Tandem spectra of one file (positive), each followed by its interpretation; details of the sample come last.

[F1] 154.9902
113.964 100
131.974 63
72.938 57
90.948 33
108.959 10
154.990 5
Reads as inorganic or metal-containing ion. RT = 8.5 min

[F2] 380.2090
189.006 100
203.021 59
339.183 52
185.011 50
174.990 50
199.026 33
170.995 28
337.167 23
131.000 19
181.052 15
Reads as metal adduct ion. RT = 8.4 min

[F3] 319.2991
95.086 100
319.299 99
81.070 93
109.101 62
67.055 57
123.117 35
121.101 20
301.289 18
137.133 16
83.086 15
Mass differences fit H2O to 301.289. C22H39O+; most likely C22H40O2 as [M+H-H2O]+. No structure assigned. Class: Fatty Acyls. RT = 8.6 min

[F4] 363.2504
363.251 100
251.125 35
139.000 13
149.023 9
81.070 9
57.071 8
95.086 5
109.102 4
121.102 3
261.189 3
Peaks explained: 251.125 C12H20NaO4+, 139.000 C4H4NaO4+. Tentatively Bis(2-ethylhexyl), CCCCC(CC)COC(=O)C=CC(=O)OCC(CC)CCCC (C20H36O4, [M+Na]+). Class: Fatty Acyls. RT = 8.6 min.
Candidates for C20H36O4 [M+Na]+, with the chance of each: Bis(2-ethylhexyl), CCCCC(CC)COC(=O)C=CC(=O)OCC(CC)CCCC (66%) | 2-Butenedioic acid (2Z)-, dioctyl ester, CCCCCCCCOC(=O)C=CC(=O)OCCCCCCCC (11%) | bis(6-methylheptyl) (Z)-but-2-enedioate, CC(C)CCCCCOC(=O)C=CC(=O)OCCCCCC(C)C (8%) | other (15%)

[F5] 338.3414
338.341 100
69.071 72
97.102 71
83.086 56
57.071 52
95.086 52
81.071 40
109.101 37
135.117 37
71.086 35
Fragments: 97.102 C7H13+, 83.086 C6H11+, 69.071 C5H9+, 57.071 C4H9+. C22H44NO+; most likely C22H43NO as [M+H]+. No structure assigned. Class: Fatty Acyls. RT = 8.4 min

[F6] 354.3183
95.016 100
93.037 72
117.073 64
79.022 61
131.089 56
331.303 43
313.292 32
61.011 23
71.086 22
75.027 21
Fragments with one fitting formula: 71.086 C5H11+. RT = 8.3 min

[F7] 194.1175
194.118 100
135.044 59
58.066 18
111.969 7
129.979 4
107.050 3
Mass differences fit C3H9N to 135.044. Tentatively (4-carboxyphenyl)methyl-trimethylazanium, C[N+](C)(C)Cc1ccc(C(=O)O)cc1 (C11H16NO2, [M]+). RT = 8.5 min.
Candidates for C11H16NO2 [M]+, with the chance of each: (4-carboxyphenyl)methyl-trimethylazanium, C[N+](C)(C)Cc1ccc(C(=O)O)cc1 (58%) | (3-carboxyphenyl)methyl-trimethylazanium, C[N+](C)(C)Cc1cccc(C(=O)O)c1 (6%) | other (36%)

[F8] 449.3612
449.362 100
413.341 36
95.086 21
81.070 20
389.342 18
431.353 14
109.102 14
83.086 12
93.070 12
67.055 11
Mass differences fit H2O to 431.353, 2 H2O to 413.341, C2H4O2 to 389.342. Assigned ions: 431.353 C28H47O3+, 389.342 C26H45O2+, 109.102 C8H13+, 95.086 C7H11+, 83.086 C6H11+, 81.070 C6H9+. Composition C28H49O4+; not identified further. RT = 8.7 min

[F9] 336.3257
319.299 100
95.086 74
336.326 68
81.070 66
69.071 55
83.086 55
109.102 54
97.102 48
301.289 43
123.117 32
Mass differences fit NH3 to 319.299, H2O + NH3 to 301.289. Composition C22H42NO+; not identified further. RT = 8.6 min

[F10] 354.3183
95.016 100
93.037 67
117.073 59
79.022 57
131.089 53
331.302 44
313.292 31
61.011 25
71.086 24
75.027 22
No annotation. RT = 8.6 min

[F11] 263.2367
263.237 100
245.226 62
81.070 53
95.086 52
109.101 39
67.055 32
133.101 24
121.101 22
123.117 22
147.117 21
Mass differences fit H2O to 245.226. Composition C18H31O+; not identified further. Class: Fatty Acyls. RT = 8.5 min

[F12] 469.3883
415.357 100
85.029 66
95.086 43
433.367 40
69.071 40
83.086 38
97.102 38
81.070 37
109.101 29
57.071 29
Composition C28H53O5+; not identified further. Another ion of the same compound would help confirm this. RT = 8.2 min

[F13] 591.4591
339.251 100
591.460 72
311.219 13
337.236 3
Peaks explained: 339.251 C18H36NaO4+, 311.219 C16H32NaO4+. Tentative composition C34H64NaO6+. RT = 8.7 min

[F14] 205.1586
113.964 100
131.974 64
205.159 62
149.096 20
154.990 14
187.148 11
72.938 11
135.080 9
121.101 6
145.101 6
Mass differences fit H2O to 187.148, C4H8 to 149.096. Composition C14H21O+; not identified further. Some main peaks are unassigned, so the spectrum may be mixed. RT = 8.2 min

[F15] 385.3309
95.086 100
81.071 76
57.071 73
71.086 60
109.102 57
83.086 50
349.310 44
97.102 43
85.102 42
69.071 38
Mass differences fit 2 H2O to 349.310. C23H45O4+; most likely C23H44O4 as [M+H]+. No structure assigned. Class: Fatty Acyls. RT = 8.2 min.
Candidates for C23H44O4 [M+H]+, with the chance of each: Tricosanedioic acid, O=C(O)CCCCCCCCCCCCCCCCCCCCCC(=O)O (7%) | other (93%)

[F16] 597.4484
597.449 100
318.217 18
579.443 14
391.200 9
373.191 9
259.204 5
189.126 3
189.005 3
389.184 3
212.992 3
Tentative composition C36H62NaO5+. Another ion of the same compound would help confirm this. RT = 8.5 min

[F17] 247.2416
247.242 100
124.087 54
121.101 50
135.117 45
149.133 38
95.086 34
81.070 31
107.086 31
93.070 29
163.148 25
Composition C18H31+; not identified further. RT = 8.3 min

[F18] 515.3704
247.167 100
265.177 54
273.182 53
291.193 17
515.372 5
No confident match or formula. RT = 8.7 min

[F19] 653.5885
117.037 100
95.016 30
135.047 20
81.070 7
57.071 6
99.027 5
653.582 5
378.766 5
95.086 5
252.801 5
Fragments with one fitting formula: 81.070 C6H9+. Ranked ion formulas (unconfirmed): C41H81O3S+ 0.20. RT = 8.5 min

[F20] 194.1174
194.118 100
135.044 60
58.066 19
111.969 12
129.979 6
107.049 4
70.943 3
Mass differences fit C3H9N to 135.044. Fragments: 135.044 C8H7O2+, 107.049 C7H7O+, 58.066 C3H8N+. Tentatively (4-carboxyphenyl)methyl-trimethylazanium, C[N+](C)(C)Cc1ccc(C(=O)O)cc1 (C11H16NO2, [M]+). RT = 8.1 min.
Candidates for C11H16NO2 [M]+, with the chance of each: (4-carboxyphenyl)methyl-trimethylazanium, C[N+](C)(C)Cc1ccc(C(=O)O)cc1 (58%) | (3-carboxyphenyl)methyl-trimethylazanium, C[N+](C)(C)Cc1cccc(C(=O)O)c1 (6%) | other (36%)

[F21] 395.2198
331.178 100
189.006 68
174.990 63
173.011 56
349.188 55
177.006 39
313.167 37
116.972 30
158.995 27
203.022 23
No annotation. RT = 8.2 min

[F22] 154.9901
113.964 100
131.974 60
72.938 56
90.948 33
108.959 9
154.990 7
Reads as inorganic or metal-containing ion. RT = 8.1 min

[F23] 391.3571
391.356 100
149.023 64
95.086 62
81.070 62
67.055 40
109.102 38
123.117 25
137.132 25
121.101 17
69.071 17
Composition C26H47O2+; not identified further. Class: Fatty Acyls. RT = 8.5 min

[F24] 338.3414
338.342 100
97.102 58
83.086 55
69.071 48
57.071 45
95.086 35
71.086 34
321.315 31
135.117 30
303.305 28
Mass differences fit H2O + NH3 to 303.305. C22H44NO+; most likely C22H43NO as [M+H]+. No structure assigned. Class: Fatty Acyls. RT = 8.8 min

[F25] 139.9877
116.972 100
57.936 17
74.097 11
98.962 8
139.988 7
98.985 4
Reads as inorganic or metal-containing ion. RT = 8.6 min

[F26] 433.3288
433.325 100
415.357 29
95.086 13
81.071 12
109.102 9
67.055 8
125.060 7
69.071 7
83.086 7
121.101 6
Fragments with one fitting formula: 125.060 C7H9O2+, 109.102 C8H13+, 95.086 C7H11+, 81.071 C6H9+, 67.055 C5H7+. RT = 8.5 min

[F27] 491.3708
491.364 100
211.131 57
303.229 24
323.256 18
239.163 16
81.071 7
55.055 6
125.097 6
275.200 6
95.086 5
Fragments with one fitting formula: 125.097 C8H13O+. RT = 8.5 min

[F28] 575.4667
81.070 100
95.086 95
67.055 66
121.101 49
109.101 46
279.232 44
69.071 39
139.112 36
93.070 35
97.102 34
Tentative composition C36H63O5+. RT = 8.6 min

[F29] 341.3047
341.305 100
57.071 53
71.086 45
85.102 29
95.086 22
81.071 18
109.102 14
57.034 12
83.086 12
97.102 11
Probably MG 18:0, C21H42O4, as [M+H-H2O]+. RT = 8.7 min

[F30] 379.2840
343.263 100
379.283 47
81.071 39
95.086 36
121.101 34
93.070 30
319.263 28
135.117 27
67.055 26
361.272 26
Mass differences fit 2 H2O to 343.263, C2H4O2 to 319.263. Composition C23H39O4+; not identified further. RT = 8.2 min

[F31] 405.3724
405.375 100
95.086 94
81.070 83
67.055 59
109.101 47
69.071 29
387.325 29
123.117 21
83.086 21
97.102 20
C27H49O2+; most likely C27H48O2 as [M+H]+. No structure assigned. Class: Fatty Acyls. RT = 8.3 min

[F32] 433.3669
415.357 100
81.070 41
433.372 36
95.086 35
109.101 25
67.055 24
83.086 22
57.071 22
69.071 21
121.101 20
Mass differences fit H2O to 415.357. Composition C28H49O3+; not identified further. RT = 8.2 min

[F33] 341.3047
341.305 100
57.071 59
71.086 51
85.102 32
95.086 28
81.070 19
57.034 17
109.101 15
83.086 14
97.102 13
Probably MG 18:0, C21H42O4, as [M+H-H2O]+. RT = 8.3 min

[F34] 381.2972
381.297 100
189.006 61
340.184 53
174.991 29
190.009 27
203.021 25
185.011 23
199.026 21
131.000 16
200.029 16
Composition C21H42NaO4+; not identified further. Another ion of the same compound would help confirm this. Some main peaks are unassigned, so the spectrum may be mixed. RT = 8.3 min

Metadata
Species: Homo sapiens
Instrument: Q Exactive
Method: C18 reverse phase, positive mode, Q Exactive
Clinical group: Alzheimer's disease or chronic illness
Extract: methanol-water (4:1)
Material: blood plasma
Project: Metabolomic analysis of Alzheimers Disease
Keywords: Alzheimer's, Plasma, CSF
